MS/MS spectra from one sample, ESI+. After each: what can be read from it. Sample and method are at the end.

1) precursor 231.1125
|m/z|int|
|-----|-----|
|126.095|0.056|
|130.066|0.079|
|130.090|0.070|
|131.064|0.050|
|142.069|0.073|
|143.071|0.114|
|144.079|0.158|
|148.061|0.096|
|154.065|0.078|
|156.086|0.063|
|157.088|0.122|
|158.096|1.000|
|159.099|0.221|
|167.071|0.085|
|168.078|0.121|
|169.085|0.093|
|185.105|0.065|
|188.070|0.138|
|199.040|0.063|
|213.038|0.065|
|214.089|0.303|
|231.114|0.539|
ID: Likely formula C13H14N2O2 ([M+H]+, ion C13H15N2O2+). This scan alone may not settle the call. RT = 129 s.
Peaks: 130.066 C9H8N+ | 154.065 C11H8N+ | 157.088 C11H11N+• | 158.096 C11H12N+ | 188.070 C11H10NO2+ | 231.114 C13H15N2O2+ (precursor)
Structure candidates for C13H14N2O2 [M+H]+, most likely first: Tetrahydroharman-3-carboxylic acid, CC1NC(C(=O)O)Cc2c1[nH]c1ccccc21 (0.38) | CC1NCC(C(=O)O)c2c1[nH]c1ccccc21 (0.04) | something else (0.58)

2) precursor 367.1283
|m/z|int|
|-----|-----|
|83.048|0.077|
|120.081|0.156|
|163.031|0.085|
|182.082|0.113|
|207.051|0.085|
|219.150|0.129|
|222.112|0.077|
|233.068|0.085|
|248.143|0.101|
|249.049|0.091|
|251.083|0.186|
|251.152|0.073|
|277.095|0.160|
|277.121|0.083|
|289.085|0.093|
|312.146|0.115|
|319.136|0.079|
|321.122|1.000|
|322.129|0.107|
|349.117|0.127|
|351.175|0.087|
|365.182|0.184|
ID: Ion formula probably C20H19N2O5+. RT = 129 s.
Peaks: 83.048 C5H7O+ | 120.081 C8H10N+ | 248.143 C18H18N+ | 277.121 C19H17O2+ | 289.085 C19H13O3+ | 321.122 C19H17N2O3+ | 349.117 C20H17N2O4+

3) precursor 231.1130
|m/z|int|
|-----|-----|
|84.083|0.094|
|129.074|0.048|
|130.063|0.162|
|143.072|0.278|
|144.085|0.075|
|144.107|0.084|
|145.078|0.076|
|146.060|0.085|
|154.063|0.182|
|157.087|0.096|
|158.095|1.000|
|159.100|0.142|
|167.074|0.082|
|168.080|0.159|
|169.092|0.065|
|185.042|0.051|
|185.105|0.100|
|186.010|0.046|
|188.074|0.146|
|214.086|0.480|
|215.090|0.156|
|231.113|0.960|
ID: [M+H]+ of C13H14N2O2, probably Tetrahydroharman-3-carboxylic acid, CC1NC(C(=O)O)Cc2c1[nH]c1ccccc21. This scan alone may not settle the call. RT = 130 s.
Peaks: 146.060 C9H8NO+ | 158.095 C11H12N+ | 168.080 C12H10N+ | 214.086 C13H12NO2+ | 231.113 C13H15N2O2+ (precursor)
Structure candidates for C13H14N2O2 [M+H]+, most likely first: Tetrahydroharman-3-carboxylic acid, CC1NC(C(=O)O)Cc2c1[nH]c1ccccc21 (0.77) | something else (0.23)

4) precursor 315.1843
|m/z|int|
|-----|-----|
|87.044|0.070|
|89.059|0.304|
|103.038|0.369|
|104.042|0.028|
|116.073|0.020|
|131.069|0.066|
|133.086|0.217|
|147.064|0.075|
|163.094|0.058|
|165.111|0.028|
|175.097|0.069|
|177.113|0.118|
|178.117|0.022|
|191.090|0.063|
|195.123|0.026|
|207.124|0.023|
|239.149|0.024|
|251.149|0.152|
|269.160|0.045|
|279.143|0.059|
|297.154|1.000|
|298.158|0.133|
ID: Probably not a sample metabolite as such: magnesium adduct ion, MgC15H31O3S+. RT = 130 s

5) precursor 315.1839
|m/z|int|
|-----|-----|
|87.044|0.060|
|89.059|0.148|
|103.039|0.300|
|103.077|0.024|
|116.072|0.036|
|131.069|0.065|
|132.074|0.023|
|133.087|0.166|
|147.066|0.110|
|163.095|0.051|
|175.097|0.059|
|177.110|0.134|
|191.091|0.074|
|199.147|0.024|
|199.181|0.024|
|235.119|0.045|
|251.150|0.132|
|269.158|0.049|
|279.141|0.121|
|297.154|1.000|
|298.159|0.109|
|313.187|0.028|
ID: Probably not a sample metabolite as such: magnesium adduct ion, MgC15H31O3S+. RT = 131 s

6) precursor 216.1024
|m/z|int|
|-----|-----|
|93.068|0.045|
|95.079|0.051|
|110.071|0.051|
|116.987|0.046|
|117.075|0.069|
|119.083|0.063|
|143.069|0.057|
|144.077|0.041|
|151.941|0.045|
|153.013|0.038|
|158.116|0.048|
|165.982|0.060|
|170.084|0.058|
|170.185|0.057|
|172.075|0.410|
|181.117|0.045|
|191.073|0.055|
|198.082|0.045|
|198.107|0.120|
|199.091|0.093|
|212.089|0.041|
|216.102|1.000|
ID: Ion formula probably C13H14NO2+. This scan alone may not settle the call. RT = 135 s

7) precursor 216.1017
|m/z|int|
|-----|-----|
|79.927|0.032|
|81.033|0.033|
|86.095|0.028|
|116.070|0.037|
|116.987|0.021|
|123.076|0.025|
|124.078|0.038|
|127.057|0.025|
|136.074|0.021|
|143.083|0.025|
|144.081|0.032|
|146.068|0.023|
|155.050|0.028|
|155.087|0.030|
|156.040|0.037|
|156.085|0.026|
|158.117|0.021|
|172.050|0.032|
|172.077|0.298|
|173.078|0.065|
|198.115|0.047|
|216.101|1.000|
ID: Ion formula probably C13H14NO2+. RT = 136 s

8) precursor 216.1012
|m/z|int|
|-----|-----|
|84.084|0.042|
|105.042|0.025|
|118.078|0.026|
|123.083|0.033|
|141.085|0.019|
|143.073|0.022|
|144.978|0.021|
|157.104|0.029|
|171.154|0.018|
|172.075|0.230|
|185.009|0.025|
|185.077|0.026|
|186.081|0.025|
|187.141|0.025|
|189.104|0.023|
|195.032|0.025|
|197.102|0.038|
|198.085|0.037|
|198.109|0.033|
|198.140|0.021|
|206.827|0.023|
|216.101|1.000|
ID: Ion formula probably C13H14NO2+. This scan alone may not settle the call. RT = 137 s

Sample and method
Organism or sample type: Homo sapiens
Instrument: maXis
Study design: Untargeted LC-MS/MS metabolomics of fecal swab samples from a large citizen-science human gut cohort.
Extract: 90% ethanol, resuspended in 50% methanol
Material: feces
Data set: AmericanGut3K dataset
Accession: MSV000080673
